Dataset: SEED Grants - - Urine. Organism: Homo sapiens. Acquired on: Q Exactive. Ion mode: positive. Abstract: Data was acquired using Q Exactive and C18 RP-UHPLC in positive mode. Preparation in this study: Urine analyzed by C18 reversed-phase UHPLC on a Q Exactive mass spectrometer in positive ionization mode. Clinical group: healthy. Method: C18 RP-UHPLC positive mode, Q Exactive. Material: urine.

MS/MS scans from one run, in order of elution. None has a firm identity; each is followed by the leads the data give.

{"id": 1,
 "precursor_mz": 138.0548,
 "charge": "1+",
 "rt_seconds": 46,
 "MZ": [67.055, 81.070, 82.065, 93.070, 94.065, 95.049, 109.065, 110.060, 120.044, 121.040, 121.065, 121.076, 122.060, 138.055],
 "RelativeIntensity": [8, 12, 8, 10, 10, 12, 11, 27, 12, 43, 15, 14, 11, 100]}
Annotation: Composition C7H8NO2+; not identified further.

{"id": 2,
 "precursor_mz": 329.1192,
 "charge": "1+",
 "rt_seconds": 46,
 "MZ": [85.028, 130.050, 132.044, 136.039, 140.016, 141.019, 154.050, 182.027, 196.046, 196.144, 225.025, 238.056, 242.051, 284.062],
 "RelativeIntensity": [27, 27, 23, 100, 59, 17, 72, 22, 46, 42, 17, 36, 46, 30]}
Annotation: Losses from the precursor: C2H7N to 284.062, C3H9NO2 to 238.056. Fragments with one fitting formula: 130.050 C5H8NO3+, 85.028 C4H5O2+. Tentative formulas, best first: C11H25N2O5S2+ (94% of fragment height).

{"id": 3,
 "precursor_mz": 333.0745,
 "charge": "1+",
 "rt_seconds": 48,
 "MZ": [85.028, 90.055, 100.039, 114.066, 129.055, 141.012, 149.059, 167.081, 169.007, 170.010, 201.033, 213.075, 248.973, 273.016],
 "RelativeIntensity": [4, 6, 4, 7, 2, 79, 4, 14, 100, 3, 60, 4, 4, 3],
 "ion": ["", "C3H8NO2+", "C4H6NO2+", "", "", "C5H5N2OS+", "", "C8H11N2O2+", "C6H5N2O2S+", "", "C7H9N2O3S+", "", "", ""]}
Annotation: [M+H]+ of C12H16N2O7S; a weak lead is COC(=O)Cc1cn(C2OC(CO)C(O)C2O)c(=S)[nH]c1=O or something close to it.
Structure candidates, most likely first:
- COC(=O)Cc1cn(C2OC(CO)C(O)C2O)c(=S)[nH]c1=O as [M+H]+: 0.38
- COC(=O)Cc1cn(C2OC(CO)C(O)C2O)c(=O)[nH]c1=S as [M+H]+: 0.07
- COC(=O)CSc1[nH]c(=O)cc[n+]1C1OC(CO)C(O)C1O as [M+H]+: 0.04
- something else: 0.51

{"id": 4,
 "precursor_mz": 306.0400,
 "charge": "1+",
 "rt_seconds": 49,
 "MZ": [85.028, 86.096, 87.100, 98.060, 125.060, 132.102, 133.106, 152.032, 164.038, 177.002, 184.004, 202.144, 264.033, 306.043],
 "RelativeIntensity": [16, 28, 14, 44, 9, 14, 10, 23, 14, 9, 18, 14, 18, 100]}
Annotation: Fragments with one fitting formula: 125.060 C7H9O2+, 98.060 C5H8NO+, 86.096 C5H12N+, 85.028 C4H5O2+. Commonly read as 86.096 (leucine or isoleucine immonium), though other structures fit.

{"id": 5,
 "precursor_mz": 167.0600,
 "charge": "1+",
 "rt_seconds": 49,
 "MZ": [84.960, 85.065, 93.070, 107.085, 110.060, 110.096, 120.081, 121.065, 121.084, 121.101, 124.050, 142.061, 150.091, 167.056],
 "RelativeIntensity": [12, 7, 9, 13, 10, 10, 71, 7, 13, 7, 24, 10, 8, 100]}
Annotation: Fragments with one fitting formula: 85.065 C5H9O+.

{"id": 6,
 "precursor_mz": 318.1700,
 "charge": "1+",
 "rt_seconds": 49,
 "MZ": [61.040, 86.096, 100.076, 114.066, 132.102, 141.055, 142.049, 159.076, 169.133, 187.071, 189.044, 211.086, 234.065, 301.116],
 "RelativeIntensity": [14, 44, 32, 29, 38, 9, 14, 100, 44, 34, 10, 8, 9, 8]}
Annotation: Tentative composition C18H24NO4+. This scan alone may not settle the call. Much of the strong signal is not assigned to this ion.

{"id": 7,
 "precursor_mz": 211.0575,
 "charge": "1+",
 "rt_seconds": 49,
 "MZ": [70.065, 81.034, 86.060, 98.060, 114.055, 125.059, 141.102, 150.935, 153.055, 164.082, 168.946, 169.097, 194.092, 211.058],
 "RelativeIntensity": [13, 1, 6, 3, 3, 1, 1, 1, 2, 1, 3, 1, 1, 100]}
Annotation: Fragments with one fitting formula: 81.034 C5H5O+.

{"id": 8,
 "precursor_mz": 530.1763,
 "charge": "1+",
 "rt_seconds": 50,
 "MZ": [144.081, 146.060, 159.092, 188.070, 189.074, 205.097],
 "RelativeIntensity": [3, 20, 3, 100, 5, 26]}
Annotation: Tentative formulas, best first: C25H28N3O10+ (96% of fragment height).

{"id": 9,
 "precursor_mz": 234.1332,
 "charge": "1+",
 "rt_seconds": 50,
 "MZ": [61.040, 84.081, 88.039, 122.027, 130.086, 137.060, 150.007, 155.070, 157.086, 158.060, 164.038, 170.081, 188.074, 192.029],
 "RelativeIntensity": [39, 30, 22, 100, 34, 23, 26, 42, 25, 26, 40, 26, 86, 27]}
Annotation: Composition C10H20NO5+; not identified further. This scan alone may not settle the call. Much of the strong signal is not assigned to this ion.

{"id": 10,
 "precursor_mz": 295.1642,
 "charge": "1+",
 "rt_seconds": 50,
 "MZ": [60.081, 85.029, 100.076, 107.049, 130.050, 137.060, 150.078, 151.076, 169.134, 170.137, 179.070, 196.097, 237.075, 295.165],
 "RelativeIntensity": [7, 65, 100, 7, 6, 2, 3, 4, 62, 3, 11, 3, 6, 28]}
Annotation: Tentative formulas, best first: C15H23N2O4+ (85% of fragment height). The first would be C15H22N2O4 as [M+H]+. Assuming C15H23N2O4+: peaks explained: 179.070 C10H11O3+, 169.134 C9H17N2O+, 130.050 C5H8NO3+, 107.049 C7H7O+, 100.076 C5H10NO+, 85.029 C4H5O2+, 60.081 C3H10N+.

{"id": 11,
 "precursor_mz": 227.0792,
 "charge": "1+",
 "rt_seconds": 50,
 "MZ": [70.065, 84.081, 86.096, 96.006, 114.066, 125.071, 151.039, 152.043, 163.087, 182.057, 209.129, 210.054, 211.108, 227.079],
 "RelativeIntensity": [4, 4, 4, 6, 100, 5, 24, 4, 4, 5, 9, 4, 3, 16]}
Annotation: Composition C11H12N2NaO2+; not identified further. This ion alone may not settle the call.

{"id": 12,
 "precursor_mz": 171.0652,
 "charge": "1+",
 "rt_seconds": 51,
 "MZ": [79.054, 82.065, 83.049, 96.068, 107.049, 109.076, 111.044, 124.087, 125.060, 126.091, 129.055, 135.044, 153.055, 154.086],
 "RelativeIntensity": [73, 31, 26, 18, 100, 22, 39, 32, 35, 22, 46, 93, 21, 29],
 "ion": ["C6H7+ loss of C2H4O4", "", "C5H7O+ loss of C3H4O3", "", "C7H7O+ loss of CH2O2 + H2O", "", "C6H7O2+ loss of C2H4O2", "", "C7H9O2+ loss of CH2O2", "", "C6H9O3+ loss of C2H2O", "C8H7O2+ loss of 2 H2O", "C8H9O3+ loss of H2O", ""]}
Annotation: Tentatively 3,4-dihydroxyphenylglycol, OCC(O)c1ccc(O)c(O)c1 (C8H10O4, [M+H]+).
Structure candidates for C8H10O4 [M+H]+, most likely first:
- 3,4-dihydroxyphenylglycol, OCC(O)c1ccc(O)c(O)c1: 0.60
- 1,6-Dihydroxy-4-methylcyclohexa-2,4-diene-1-carboxylic acid, CC1=CC(O)C(O)(C(=O)O)C=C1: 0.08
- 1,6-dihydroxy-2-methylcyclohexa-2,4-dienecarboxylic acid, CC1=CC=CC(O)C1(O)C(=O)O: 0.04
- something else: 0.28

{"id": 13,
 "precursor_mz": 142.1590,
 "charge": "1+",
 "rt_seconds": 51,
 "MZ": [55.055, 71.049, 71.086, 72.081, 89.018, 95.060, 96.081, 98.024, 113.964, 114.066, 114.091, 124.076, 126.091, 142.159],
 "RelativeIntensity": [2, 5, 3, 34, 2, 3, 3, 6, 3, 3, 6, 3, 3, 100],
 "ion": ["C4H7+ loss of C5H13N", "", "C5H11+ loss of C4H9N", "C4H10N+ loss of C5H10", "", "", "", "", "", "", "", "", "", "C9H20N+ precursor"]}
Annotation: Tentative composition C9H20N+.

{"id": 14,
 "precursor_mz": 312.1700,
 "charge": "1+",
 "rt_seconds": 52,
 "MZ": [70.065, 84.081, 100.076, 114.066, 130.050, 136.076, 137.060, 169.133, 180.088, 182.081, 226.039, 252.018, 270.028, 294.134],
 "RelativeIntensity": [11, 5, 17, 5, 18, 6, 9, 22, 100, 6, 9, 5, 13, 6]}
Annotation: Fragments with one fitting formula: 136.076 C8H10NO+, 114.066 C4H8N3O+, 100.076 C5H10NO+, 84.081 C5H10N+, 70.065 C4H8N+.

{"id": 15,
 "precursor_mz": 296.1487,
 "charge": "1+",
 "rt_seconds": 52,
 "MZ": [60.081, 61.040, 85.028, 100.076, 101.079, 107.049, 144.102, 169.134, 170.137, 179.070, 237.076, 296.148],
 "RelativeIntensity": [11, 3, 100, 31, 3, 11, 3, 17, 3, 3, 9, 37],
 "ion": ["C3H10N+", "", "C4H5O2+", "C5H10NO+", "", "C7H7O+", "", "", "", "", "C12H13O5+ loss of C3H9N", "C15H22NO5+ precursor"]}
Annotation: Likely formula C15H21NO5 ([M+H]+, ion C15H22NO5+).
Structure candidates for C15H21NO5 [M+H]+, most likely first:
- 4-hydroxyphenylacetoylcarnitine, C[N+](C)(C)CC(CC(=O)[O-])OC(=O)Cc1ccc(O)cc1: 0.26
- something else: 0.74

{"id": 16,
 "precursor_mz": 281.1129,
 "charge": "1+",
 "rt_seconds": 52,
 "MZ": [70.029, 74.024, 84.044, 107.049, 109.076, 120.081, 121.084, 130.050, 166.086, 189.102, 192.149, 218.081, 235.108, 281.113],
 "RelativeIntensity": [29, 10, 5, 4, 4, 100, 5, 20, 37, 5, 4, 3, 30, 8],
 "ion": ["C3H4NO+", "C2H4NO2+", "C4H6NO+", "C7H7O+", "C6H9N2+", "C8H10N+", "", "C5H8NO3+", "C9H12NO2+", "C11H13N2O+ loss of C2H4O4", "", "", "C12H15N2O3+ loss of CH2O2", "C13H17N2O5+ precursor"]}
Annotation: Tentatively beta-aspartyl-phenylalanine, NC(CC(=O)NC(Cc1ccccc1)C(=O)O)C(=O)O (C13H16N2O5, [M+H]+).
Structure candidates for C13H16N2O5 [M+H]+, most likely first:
- beta-aspartyl-phenylalanine, NC(CC(=O)NC(Cc1ccccc1)C(=O)O)C(=O)O: 0.60
- Asp-Phe, NC(CC(=O)O)C(=O)NC(Cc1ccccc1)C(=O)O: 0.05
- something else: 0.35

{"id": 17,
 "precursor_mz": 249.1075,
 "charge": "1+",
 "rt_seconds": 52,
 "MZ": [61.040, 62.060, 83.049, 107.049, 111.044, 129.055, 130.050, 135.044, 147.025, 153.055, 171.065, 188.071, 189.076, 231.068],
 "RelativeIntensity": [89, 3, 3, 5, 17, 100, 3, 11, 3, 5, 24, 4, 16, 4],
 "ion": ["", "", "", "C7H7O+", "C6H7O2+", "C6H9O3+", "", "C8H7O2+", "", "C8H9O3+ loss of CH8N2O3", "C8H11O4+ loss of CH6N2O2", "", "C8H13O5+ loss of CH4N2O", ""]}
Annotation: Likely formula C9H16N2O6 ([M+H]+, ion C9H17N2O6+).

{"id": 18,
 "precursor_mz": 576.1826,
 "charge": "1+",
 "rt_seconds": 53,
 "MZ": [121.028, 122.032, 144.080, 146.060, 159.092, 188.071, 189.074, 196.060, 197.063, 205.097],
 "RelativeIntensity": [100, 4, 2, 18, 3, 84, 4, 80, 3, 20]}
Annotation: Tentative formulas, best first: C26H30N3O12+ (100% of fragment height).

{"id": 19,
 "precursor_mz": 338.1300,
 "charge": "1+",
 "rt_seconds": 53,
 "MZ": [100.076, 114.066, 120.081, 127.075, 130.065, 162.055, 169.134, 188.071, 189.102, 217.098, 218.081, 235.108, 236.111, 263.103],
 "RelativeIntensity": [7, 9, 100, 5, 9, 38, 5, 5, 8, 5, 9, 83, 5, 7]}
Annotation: Fragments with one fitting formula: 169.134 C9H17N2O+, 130.065 C9H8N+, 120.081 C8H10N+, 114.066 C4H8N3O+, 100.076 C5H10NO+. Commonly read as 120.081 (phenylalanine immonium), though other structures fit.

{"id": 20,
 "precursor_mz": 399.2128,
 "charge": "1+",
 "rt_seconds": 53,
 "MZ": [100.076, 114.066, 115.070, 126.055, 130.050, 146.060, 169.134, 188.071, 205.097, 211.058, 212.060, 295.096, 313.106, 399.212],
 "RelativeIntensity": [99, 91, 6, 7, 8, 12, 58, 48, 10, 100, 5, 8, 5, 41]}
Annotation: Fragments with one fitting formula: 169.134 C9H17N2O+, 130.050 C5H8NO3+, 126.055 C6H8NO2+, 100.076 C5H10NO+. Tentative formulas, best first: C20H27N6O3+ (87% of fragment height).

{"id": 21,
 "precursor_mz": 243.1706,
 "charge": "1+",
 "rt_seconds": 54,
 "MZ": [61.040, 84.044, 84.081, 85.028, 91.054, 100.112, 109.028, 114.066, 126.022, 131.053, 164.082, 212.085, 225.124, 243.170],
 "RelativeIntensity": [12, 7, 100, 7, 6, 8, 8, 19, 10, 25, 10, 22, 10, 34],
 "ion": ["", "C4H6NO+", "C5H10N+", "C4H5O2+", "C7H7+", "C6H14N+", "C6H5O2+", "", "", "", "", "", "", "C12H23N2O3+ precursor"]}
Annotation: Likely formula C12H22N2O3 ([M+H]+, ion C12H23N2O3+). This scan alone may not settle the call.

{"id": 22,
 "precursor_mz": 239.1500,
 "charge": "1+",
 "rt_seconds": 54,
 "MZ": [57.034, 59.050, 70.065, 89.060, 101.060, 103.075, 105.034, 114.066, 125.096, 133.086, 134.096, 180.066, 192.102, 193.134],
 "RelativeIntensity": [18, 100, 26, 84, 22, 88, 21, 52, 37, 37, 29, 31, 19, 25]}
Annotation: Fragments with one fitting formula: 134.096 C9H12N+, 133.086 C6H13O3+, 103.075 C5H11O2+, 89.060 C4H9O2+, 70.065 C4H8N+, 59.050 C3H7O+. Commonly read as 133.086 (polyethylene glycol unit), 89.060 (polyethylene glycol unit), 70.065 (proline immonium), though other structures fit.

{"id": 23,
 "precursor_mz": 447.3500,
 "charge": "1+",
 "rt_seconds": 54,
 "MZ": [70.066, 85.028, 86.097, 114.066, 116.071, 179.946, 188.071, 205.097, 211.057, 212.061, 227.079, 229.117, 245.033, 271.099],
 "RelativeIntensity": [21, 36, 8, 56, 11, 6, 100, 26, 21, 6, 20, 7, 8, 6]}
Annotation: Fragments with one fitting formula: 116.071 C5H10NO2+, 86.097 C5H12N+, 85.028 C4H5O2+, 70.066 C4H8N+. Commonly read as 70.066 (proline immonium), though other structures fit.

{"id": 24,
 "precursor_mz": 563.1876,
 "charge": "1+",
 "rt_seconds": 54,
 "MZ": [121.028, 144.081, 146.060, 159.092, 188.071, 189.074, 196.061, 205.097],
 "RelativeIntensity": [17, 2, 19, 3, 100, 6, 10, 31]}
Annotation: Tentative formulas, best first: C26H31N2O12+ (93% of fragment height).

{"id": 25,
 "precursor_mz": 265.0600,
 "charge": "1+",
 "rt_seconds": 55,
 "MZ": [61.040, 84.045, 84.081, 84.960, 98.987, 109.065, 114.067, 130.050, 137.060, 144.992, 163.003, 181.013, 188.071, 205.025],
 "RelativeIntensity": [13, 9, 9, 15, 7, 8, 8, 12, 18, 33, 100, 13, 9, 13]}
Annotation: Fragments with one fitting formula: 130.050 C5H8NO3+, 109.065 C7H9O+, 84.081 C5H10N+, 84.045 C4H6NO+.

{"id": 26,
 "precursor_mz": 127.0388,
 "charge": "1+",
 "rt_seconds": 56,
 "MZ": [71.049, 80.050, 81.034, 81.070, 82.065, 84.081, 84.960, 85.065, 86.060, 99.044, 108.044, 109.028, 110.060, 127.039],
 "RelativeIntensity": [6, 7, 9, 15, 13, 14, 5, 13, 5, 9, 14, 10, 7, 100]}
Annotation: Losses from the precursor: H2O to 109.028, CO to 99.044, CH2O2 to 81.034. Fragments with one fitting formula: 109.028 C6H5O2+, 99.044 C5H7O2+, 81.034 C5H5O+, 71.049 C4H7O+.

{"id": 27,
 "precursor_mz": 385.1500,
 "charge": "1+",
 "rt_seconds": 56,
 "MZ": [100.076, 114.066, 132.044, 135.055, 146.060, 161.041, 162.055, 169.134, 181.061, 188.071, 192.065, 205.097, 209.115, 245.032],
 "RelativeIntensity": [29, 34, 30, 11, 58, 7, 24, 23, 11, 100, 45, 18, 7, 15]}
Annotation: Tentative formulas, best first: C19H21N4O5+ (97% of fragment height). The first would be C19H20N4O5 as [M+H]+. Assuming C19H21N4O5+: peaks explained: 205.097 C11H13N2O2+, 192.065 C10H10NO3+, 188.071 C11H10NO2+, 181.061 C8H9N2O3+, 162.055 C9H8NO2+, 146.060 C9H8NO+, 135.055 C7H7N2O+, 132.044 C8H6NO+, 114.066 C4H8N3O+, 100.076 C5H10NO+.

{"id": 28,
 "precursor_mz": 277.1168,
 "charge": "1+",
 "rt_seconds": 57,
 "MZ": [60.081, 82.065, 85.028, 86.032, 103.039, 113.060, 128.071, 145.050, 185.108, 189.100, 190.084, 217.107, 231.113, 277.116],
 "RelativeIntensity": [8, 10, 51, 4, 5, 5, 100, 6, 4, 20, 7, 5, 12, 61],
 "ion": ["C3H10N+", "C5H8N+", "C4H5O2+", "", "C4H7O3+", "C6H9O2+", "C6H10NO2+", "C6H9O4+", "C12H13N2+ loss of H5NaO4", "C9H14N2NaO+ loss of C3H4O3", "C9H13NNaO2+ loss of C3H5NO2", "", "", "C12H18N2NaO4+ precursor"]}
Annotation: Tentative composition C12H18N2NaO4+.

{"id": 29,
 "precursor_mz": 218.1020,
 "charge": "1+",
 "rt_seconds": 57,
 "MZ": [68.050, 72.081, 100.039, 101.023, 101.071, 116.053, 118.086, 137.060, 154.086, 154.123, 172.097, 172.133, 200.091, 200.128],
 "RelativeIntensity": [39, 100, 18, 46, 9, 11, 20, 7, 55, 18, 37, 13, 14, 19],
 "ion": ["C4H6N+", "C4H10N+", "C4H6NO2+", "C4H5O3+", "", "", "C5H12NO2+", "C8H9O2+ loss of CH7NO3", "C8H12NO2+ loss of CH2O2 + H2O", "", "C8H14NO3+ loss of CH2O2", "", "C9H14NO4+ loss of H2O", ""]}
Annotation: Tentatively 2-(3-carboxypropanoylamino)-3-methylbutanoic acid, CC(C)C(NC(=O)CCC(=O)O)C(=O)O (C9H15NO5, [M+H]+).
Structure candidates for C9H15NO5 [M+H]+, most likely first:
- 2-(3-carboxypropanoylamino)-3-methylbutanoic acid, CC(C)C(NC(=O)CCC(=O)O)C(=O)O: 0.68
- N-(3-carboxypropanoyl)-norvaline, CCCC(NC(=O)CCC(=O)O)C(=O)O: 0.04
- something else: 0.28
